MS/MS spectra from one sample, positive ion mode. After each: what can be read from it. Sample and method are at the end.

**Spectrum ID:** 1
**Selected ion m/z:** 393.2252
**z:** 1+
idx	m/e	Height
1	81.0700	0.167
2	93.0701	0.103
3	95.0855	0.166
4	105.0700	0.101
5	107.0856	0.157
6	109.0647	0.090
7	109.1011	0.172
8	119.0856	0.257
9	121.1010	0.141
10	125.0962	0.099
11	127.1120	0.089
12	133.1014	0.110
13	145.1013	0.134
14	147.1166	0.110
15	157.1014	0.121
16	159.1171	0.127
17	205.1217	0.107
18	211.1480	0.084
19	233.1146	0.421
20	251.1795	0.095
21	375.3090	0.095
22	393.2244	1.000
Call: Small ions: 159.1171 C12H15+, 157.1014 C12H13+, 127.1120 C8H15O+, 125.0962 C8H13O+, 119.0856 C9H11+, 109.1011 C8H13+, 109.0647 C7H9O+, 107.0856 C8H11+, 105.0700 C8H9+, 95.0855 C7H11+, 93.0701 C7H9+, 81.0700 C6H9+. Tentative formulas, best first: C20H34NaO6+ (score 0.29, explains 96%). Eluted at 281 s.

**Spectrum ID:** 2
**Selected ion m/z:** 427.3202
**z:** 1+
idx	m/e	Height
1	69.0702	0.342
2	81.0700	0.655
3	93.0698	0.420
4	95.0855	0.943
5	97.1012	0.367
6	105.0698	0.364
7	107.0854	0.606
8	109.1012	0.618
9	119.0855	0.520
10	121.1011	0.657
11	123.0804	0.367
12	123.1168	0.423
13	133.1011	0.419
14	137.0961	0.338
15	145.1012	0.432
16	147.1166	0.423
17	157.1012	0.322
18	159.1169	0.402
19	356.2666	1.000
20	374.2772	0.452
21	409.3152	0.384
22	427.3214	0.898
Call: Ion formula C28H43O3+; adduct and structure open. Estimated probability 1.00. Eluted at 282 s.
Annotated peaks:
  427.3214: C28H43O3+ precursor
  159.1169: C12H15+
  157.1012: C12H13+
  137.0961: C9H13O+
  123.1168: C9H15+
  123.0804: C8H11O+
  119.0855: C9H11+
  109.1012: C8H13+
  107.0854: C8H11+
  105.0698: C8H9+
  97.1012: C7H13+
  95.0855: C7H11+
  93.0698: C7H9+
  81.0700: C6H9+
  69.0702: C5H9+

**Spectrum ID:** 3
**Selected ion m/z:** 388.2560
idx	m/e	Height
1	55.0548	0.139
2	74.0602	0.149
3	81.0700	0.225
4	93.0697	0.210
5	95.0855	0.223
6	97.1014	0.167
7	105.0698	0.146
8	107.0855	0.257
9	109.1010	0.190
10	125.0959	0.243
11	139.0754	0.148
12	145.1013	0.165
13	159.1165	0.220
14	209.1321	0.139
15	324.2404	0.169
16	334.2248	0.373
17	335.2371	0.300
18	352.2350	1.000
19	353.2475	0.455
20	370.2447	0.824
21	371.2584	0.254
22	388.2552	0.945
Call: Losses from the precursor: H2O to 370.2447, 2 H2O to 352.2350, 3 H2O to 334.2248, CH2O2 + H2O to 324.2404. Small ions: 159.1165 C12H15+, 139.0754 C8H11O2+, 125.0959 C8H13O+, 109.1010 C8H13+, 107.0855 C8H11+, 105.0698 C8H9+, 97.1014 C7H13+, 95.0855 C7H11+, 93.0697 C7H9+, 81.0700 C6H9+, 74.0602 C3H8NO+. Eluted at 284 s.

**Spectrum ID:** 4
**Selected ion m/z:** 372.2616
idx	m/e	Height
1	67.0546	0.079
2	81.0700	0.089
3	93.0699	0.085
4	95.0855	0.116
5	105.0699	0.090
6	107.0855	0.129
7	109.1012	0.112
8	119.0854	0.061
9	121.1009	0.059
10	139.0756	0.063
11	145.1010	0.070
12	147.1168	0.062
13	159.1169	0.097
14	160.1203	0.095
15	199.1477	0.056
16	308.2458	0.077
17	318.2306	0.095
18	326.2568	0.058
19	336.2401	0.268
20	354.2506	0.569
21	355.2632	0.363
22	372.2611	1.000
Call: Ion formula C24H35O3+; adduct and structure open. The selected precursor is its M+1 isotope peak. Eluted at 285 s.

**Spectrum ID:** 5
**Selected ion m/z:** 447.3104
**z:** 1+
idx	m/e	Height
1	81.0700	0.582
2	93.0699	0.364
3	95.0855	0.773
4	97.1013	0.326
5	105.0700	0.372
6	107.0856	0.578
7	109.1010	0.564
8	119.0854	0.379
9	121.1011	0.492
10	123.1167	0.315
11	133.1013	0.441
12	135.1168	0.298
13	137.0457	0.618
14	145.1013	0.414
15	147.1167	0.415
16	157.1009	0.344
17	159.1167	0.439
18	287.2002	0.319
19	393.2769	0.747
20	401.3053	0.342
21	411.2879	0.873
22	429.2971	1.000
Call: Ion formula C27H43O5+; adduct and structure open. Estimated probability 1.00. Eluted at 286 s.
Annotated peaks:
  401.3053: C26H41O3+ loss of CH2O2
  287.2002: C19H27O2+
  159.1167: C12H15+
  157.1009: C12H13+
  123.1167: C9H15+
  119.0854: C9H11+
  109.1010: C8H13+
  107.0856: C8H11+
  105.0700: C8H9+
  97.1013: C7H13+
  95.0855: C7H11+
  93.0699: C7H9+
  81.0700: C6H9+

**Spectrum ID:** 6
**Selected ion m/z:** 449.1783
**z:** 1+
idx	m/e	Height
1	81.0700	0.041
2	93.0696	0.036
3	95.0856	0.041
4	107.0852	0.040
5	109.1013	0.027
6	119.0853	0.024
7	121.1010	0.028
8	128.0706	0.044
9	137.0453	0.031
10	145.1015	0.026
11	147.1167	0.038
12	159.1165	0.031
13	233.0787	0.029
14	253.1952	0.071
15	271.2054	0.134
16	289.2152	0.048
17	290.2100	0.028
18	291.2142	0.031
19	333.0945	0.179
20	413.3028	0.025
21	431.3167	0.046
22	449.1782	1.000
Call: Best ion formula, uncertain: C21H30NaO9+. Estimated probability 0.81. Eluted at 288 s.
Annotated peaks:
  449.1782: C21H30NaO9+ precursor
  333.0945: C15H18NaO7+
  253.1952: C19H25+
  233.0787: C11H14NaO4+
  159.1165: C12H15+
  137.0453: C4H9O5+
  119.0853: C9H11+
  109.1013: C8H13+
  107.0852: C8H11+
  95.0856: C7H11+
  93.0696: C7H9+
  81.0700: C6H9+

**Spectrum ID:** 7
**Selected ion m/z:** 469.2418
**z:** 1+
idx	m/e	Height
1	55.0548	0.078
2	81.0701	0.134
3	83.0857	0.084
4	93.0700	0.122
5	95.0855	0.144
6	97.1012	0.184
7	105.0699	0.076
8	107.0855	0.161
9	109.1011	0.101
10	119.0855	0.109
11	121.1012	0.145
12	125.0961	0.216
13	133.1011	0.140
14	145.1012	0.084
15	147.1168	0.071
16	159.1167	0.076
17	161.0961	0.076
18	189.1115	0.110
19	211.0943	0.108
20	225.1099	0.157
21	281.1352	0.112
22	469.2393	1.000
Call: Best ion formula, uncertain: C22H38NaO9+. Eluted at 290 s.
Annotated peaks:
  469.2393: C22H38NaO9+ precursor
  281.1352: C13H22NaO5+
  225.1099: C10H18NaO4+
  211.0943: C9H16NaO4+
  189.1115: C9H17O4+
  161.0961: C11H13O+
  159.1167: C12H15+
  125.0961: C8H13O+
  119.0855: C9H11+
  109.1011: C8H13+
  107.0855: C8H11+
  105.0699: C8H9+
  97.1012: C7H13+
  95.0855: C7H11+
  93.0700: C7H9+
  83.0857: C6H11+
  81.0701: C6H9+
  55.0548: C4H7+

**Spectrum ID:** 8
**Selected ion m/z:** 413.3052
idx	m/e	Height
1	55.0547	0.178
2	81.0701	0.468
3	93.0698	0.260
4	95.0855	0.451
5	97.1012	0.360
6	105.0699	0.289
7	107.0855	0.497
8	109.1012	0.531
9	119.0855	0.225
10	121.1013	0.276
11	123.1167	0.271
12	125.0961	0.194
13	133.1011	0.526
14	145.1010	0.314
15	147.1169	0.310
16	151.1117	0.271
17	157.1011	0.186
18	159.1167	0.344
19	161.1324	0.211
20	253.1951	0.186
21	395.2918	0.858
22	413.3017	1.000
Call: Small ions: 161.1324 C12H17+, 159.1167 C12H15+, 157.1011 C12H13+, 151.1117 C10H15O+, 125.0961 C8H13O+, 123.1167 C9H15+, 119.0855 C9H11+, 109.1012 C8H13+, 107.0855 C8H11+, 105.0699 C8H9+, 97.1012 C7H13+, 95.0855 C7H11+, 93.0698 C7H9+, 81.0701 C6H9+, 55.0547 C4H7+. Eluted at 291 s.

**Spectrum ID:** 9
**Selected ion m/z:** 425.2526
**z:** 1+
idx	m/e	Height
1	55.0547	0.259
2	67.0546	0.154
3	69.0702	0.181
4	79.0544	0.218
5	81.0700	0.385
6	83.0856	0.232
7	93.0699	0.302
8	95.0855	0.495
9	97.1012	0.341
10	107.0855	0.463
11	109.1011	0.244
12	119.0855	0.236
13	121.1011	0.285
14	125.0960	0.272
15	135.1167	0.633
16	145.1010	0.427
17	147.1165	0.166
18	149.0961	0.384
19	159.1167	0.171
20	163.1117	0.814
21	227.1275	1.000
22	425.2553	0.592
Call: C23H37O7+; most likely C23H36O7 as [M+H]+. No structure assigned. Estimated probability 0.73. Eluted at 292 s.
Annotated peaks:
  425.2553: C23H37O7+ precursor
  227.1275: C12H19O4+
  163.1117: C11H15O+
  159.1167: C12H15+
  149.0961: C10H13O+
  125.0960: C8H13O+
  119.0855: C9H11+
  109.1011: C8H13+
  107.0855: C8H11+
  97.1012: C7H13+
  95.0855: C7H11+
  93.0699: C7H9+
  83.0856: C6H11+
  81.0700: C6H9+
  79.0544: C6H7+
  69.0702: C5H9+
  67.0546: C5H7+
  55.0547: C4H7+

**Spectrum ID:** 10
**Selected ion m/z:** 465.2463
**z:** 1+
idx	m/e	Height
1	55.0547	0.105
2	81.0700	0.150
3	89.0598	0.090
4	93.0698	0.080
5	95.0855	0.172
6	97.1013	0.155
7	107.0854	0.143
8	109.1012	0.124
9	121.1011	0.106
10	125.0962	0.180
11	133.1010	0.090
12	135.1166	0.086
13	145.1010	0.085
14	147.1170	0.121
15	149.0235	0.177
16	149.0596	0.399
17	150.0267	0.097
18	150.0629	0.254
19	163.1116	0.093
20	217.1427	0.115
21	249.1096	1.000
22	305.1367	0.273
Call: Small ions: 163.1116 C11H15O+, 125.0962 C8H13O+, 109.1012 C8H13+, 107.0854 C8H11+, 97.1013 C7H13+, 95.0855 C7H11+, 93.0698 C7H9+, 89.0598 C4H9O2+, 81.0700 C6H9+, 55.0547 C4H7+. Tentative formulas, best first: C23H38NaO8+ (score 0.18, explains 86%). Eluted at 292 s.

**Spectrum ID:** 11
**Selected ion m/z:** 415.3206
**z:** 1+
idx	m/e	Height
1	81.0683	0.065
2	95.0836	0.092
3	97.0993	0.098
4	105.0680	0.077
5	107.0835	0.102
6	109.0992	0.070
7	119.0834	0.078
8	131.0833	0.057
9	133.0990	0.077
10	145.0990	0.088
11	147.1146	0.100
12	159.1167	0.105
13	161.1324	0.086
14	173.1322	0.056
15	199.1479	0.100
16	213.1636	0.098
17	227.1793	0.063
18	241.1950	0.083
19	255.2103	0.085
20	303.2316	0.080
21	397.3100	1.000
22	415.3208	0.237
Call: C27H43O3+; most likely C27H46O5 as [M+H-2H2O]+. No structure assigned. Estimated probability 0.71. Eluted at 292 s.
Ranked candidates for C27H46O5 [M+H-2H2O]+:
  14% trihydroxycholestanoic acid, CC(CCCC(C)C1CCC2C3C(O)CC4CC(O)CCC4(C)C3CC(O)C12C)C(=O)O
  86% something else
Annotated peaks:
  415.3208: C27H43O3+ precursor
  397.3100: C27H41O2+ loss of H2O
  303.2316: C20H31O2+
  255.2103: C19H27+
  241.1950: C18H25+
  227.1793: C17H23+
  213.1636: C16H21+
  199.1479: C15H19+
  173.1322: C13H17+
  161.1324: C12H17+
  159.1167: C12H15+

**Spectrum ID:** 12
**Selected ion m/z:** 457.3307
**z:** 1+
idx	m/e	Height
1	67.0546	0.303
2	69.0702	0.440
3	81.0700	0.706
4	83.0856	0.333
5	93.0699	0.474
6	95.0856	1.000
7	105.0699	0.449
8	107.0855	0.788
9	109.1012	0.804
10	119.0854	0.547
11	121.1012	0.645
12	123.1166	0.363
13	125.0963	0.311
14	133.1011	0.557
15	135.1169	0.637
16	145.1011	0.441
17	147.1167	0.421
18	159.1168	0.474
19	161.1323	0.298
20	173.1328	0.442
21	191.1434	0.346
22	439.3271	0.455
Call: Tentative formulas, best first: C29H45O4+ (score 0.84, explains 95%). Under C29H45O4+: fragments: 191.1434 C13H19O+, 173.1328 C13H17+, 161.1323 C12H17+, 159.1168 C12H15+, 125.0963 C8H13O+, 123.1166 C9H15+, 119.0854 C9H11+, 109.1012 C8H13+, 107.0855 C8H11+, 105.0699 C8H9+, 95.0856 C7H11+, 93.0699 C7H9+, 83.0856 C6H11+, 81.0700 C6H9+, 69.0702 C5H9+, 67.0546 C5H7+. Eluted at 293 s.

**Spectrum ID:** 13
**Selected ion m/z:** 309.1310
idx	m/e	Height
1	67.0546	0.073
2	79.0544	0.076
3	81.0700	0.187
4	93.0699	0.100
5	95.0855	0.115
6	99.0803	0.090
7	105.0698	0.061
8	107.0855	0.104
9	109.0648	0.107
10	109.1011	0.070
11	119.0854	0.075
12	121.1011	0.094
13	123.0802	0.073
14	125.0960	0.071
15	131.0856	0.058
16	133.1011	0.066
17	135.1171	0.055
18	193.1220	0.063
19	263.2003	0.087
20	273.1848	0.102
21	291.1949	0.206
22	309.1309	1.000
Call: Best ion formula, uncertain: C14H22NaO6+. Estimated probability 0.56. Eluted at 294 s.
Annotated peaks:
  309.1309: C14H22NaO6+ precursor
  193.1220: C12H17O2+
  131.0856: C10H11+
  125.0960: C8H13O+
  123.0802: C8H11O+
  119.0854: C9H11+
  109.1011: C8H13+
  109.0648: C7H9O+
  107.0855: C8H11+
  105.0698: C8H9+
  99.0803: C6H11O+
  95.0855: C7H11+
  93.0699: C7H9+
  81.0700: C6H9+
  79.0544: C6H7+
  67.0546: C5H7+

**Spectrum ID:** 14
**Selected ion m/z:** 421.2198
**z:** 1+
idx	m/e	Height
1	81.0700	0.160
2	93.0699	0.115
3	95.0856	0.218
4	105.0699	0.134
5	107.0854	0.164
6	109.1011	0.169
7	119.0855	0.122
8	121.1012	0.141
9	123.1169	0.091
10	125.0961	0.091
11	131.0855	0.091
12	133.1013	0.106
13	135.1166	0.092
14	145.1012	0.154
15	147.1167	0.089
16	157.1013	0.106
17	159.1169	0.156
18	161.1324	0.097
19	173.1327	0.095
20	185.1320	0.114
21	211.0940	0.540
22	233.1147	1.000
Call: Small ions: 173.1327 C13H17+, 161.1324 C12H17+, 159.1169 C12H15+, 157.1013 C12H13+, 131.0855 C10H11+, 125.0961 C8H13O+, 123.1169 C9H15+, 119.0855 C9H11+, 109.1011 C8H13+, 107.0854 C8H11+, 105.0699 C8H9+, 95.0856 C7H11+, 93.0699 C7H9+, 81.0700 C6H9+. Tentative formulas, best first: C21H34NaO7+ (score 0.26, explains 100%). Eluted at 295 s.

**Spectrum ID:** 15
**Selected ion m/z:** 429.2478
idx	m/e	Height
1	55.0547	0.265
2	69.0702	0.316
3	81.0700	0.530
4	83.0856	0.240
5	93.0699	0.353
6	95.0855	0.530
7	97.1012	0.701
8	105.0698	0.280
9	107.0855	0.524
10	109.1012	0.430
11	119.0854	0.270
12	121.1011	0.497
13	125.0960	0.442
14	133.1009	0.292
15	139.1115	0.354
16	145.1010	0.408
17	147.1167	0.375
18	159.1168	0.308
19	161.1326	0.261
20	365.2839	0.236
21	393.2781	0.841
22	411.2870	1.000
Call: Ion formula C22H37O8+; adduct and structure open. A better scan would help confirm this. Estimated probability 0.96. Eluted at 296 s.
Annotated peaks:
  161.1326: C12H17+
  159.1168: C12H15+
  139.1115: C9H15O+
  125.0960: C8H13O+
  119.0854: C9H11+
  109.1012: C8H13+
  107.0855: C8H11+
  105.0698: C8H9+
  97.1012: C7H13+
  95.0855: C7H11+
  93.0699: C7H9+
  83.0856: C6H11+
  81.0700: C6H9+
  69.0702: C5H9+
  55.0547: C4H7+

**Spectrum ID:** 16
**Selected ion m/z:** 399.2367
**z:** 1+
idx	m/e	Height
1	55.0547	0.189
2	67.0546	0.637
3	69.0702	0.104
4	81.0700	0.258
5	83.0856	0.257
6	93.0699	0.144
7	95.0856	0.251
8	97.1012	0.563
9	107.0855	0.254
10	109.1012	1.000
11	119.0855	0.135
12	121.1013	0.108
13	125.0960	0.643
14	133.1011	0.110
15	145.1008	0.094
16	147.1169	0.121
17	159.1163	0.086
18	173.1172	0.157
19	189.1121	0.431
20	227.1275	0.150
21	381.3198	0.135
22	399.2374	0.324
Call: Best ion formula, uncertain: C21H35O7+. A better scan would help confirm this. Estimated probability 0.56. Eluted at 296 s.
Annotated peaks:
  399.2374: C21H35O7+ precursor
  227.1275: C12H19O4+
  189.1121: C9H17O4+
  173.1172: C9H17O3+
  159.1163: C12H15+
  125.0960: C8H13O+
  119.0855: C9H11+
  109.1012: C8H13+
  107.0855: C8H11+
  97.1012: C7H13+
  95.0856: C7H11+
  93.0699: C7H9+
  83.0856: C6H11+
  81.0700: C6H9+
  69.0702: C5H9+
  67.0546: C5H7+
  55.0547: C4H7+

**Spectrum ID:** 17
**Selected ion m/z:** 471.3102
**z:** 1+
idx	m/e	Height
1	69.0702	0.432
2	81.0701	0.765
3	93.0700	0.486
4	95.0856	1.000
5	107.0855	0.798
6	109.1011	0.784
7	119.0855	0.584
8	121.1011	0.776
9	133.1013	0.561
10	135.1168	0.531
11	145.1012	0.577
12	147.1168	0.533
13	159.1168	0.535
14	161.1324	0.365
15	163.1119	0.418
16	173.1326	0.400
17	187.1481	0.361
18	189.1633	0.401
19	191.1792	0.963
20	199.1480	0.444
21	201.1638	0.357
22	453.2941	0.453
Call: Tentative formulas, best first: C29H43O5+ (score 0.89, explains 96%). Under C29H43O5+: peaks explained: 201.1638 C15H21+, 199.1480 C15H19+, 191.1792 C14H23+, 189.1633 C14H21+, 187.1481 C14H19+, 173.1326 C13H17+, 163.1119 C11H15O+, 161.1324 C12H17+, 159.1168 C12H15+, 119.0855 C9H11+, 109.1011 C8H13+, 107.0855 C8H11+, 95.0856 C7H11+, 93.0700 C7H9+, 81.0701 C6H9+, 69.0702 C5H9+. Eluted at 298 s.

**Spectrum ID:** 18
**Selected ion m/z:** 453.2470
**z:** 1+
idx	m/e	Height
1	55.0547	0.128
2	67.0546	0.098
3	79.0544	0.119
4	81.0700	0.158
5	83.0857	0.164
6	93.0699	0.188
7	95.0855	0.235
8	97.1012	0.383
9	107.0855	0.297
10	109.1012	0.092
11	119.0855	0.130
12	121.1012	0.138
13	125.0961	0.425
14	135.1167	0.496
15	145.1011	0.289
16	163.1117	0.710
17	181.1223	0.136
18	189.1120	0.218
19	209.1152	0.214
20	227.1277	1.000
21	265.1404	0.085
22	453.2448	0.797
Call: The ion at 227.1277 would be the monomer if this is a proton-bound dimer. Small ions: 163.1117 C11H15O+, 125.0961 C8H13O+, 119.0855 C9H11+, 109.1012 C8H13+, 107.0855 C8H11+, 97.1012 C7H13+, 95.0855 C7H11+, 93.0699 C7H9+, 83.0857 C6H11+, 81.0700 C6H9+, 79.0544 C6H7+, 67.0546 C5H7+, 55.0547 C4H7+. Tentative formulas, best first: C24H37O8+ (score 0.18, explains 95%). Eluted at 300 s.

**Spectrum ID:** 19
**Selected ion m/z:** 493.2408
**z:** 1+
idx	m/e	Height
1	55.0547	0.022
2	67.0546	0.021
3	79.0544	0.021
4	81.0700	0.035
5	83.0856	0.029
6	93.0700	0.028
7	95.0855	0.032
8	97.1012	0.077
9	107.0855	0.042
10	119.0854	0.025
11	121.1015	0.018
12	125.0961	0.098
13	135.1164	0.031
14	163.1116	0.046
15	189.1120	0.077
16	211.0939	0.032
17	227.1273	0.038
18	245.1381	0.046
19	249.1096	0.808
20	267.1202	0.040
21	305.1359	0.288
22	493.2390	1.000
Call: C24H38NaO9+; most likely C24H38O9 as [M+Na]+. No structure assigned. Estimated probability 0.84. Eluted at 300 s.
Annotated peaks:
  493.2390: C24H38NaO9+ precursor
  305.1359: C15H22NaO5+
  267.1202: C12H20NaO5+
  249.1096: C12H18NaO4+
  245.1381: C12H21O5+
  227.1273: C12H19O4+
  189.1120: C9H17O4+
  163.1116: C11H15O+
  125.0961: C8H13O+
  107.0855: C8H11+
  97.1012: C7H13+
  95.0855: C7H11+
  81.0700: C6H9+

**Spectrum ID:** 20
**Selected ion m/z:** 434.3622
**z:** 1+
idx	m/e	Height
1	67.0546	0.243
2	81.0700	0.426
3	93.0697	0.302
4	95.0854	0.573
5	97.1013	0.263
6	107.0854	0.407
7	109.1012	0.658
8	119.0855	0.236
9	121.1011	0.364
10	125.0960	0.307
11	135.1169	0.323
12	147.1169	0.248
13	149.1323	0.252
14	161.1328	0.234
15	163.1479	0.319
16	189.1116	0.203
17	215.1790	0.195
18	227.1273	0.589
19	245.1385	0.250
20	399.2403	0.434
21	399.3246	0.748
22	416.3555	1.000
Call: Ion formula C27H48NO3+; adduct and structure open. Estimated probability 0.99. Eluted at 301 s.
Annotated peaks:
  399.3246: C27H43O2+ loss of H2O + NH3
  215.1790: C16H23+
  163.1479: C12H19+
  161.1328: C12H17+
  149.1323: C11H17+
  125.0960: C8H13O+
  119.0855: C9H11+
  109.1012: C8H13+
  107.0854: C8H11+
  97.1013: C7H13+
  95.0854: C7H11+
  93.0697: C7H9+
  81.0700: C6H9+
  67.0546: C5H7+

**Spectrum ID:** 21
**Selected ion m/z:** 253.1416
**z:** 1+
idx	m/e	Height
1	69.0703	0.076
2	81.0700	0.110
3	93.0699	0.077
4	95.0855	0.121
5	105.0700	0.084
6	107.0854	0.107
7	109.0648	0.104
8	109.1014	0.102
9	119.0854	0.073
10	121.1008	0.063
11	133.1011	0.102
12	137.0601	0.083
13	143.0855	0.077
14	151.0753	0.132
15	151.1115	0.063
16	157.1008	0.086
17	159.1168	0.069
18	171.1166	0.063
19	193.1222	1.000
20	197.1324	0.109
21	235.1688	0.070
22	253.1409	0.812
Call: Best ion formula, uncertain: C12H22NaO4+. A better scan would help confirm this. Estimated probability 0.77. Eluted at 301 s.
Annotated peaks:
  253.1409: C12H22NaO4+ precursor
  193.1222: C12H17O2+ loss of H5NaO2
  159.1168: C12H15+ loss of H7NaO4
  157.1008: C12H13+ loss of H9NaO4
  151.1115: C10H15O+
  151.0753: C9H11O2+
  143.0855: C11H11+
  137.0601: C8H9O2+
  119.0854: C9H11+
  109.1014: C8H13+
  109.0648: C7H9O+
  107.0854: C8H11+
  105.0700: C8H9+
  95.0855: C7H11+
  93.0699: C7H9+
  81.0700: C6H9+
  69.0703: C5H9+

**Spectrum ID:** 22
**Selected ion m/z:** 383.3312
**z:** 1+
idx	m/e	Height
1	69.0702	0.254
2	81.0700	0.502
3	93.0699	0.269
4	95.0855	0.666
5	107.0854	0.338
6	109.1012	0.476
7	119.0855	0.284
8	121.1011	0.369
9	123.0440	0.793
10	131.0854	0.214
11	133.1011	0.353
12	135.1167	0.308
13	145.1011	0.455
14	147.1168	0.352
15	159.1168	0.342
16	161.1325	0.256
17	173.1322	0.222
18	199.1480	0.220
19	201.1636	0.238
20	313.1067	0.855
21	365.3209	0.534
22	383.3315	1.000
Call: Ion formula C27H43O+; adduct and structure open. Estimated probability 1.00. Eluted at 302 s.
Annotated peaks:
  383.3315: C27H43O+ precursor
  365.3209: C27H41+ loss of H2O
  201.1636: C15H21+
  199.1480: C15H19+
  173.1322: C13H17+
  161.1325: C12H17+
  159.1168: C12H15+
  131.0854: C10H11+
  119.0855: C9H11+
  109.1012: C8H13+
  107.0854: C8H11+
  95.0855: C7H11+
  93.0699: C7H9+
  81.0700: C6H9+
  69.0702: C5H9+

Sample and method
Source given for the study: environmental samples
Mass spectrometer: Q Exactive
Method: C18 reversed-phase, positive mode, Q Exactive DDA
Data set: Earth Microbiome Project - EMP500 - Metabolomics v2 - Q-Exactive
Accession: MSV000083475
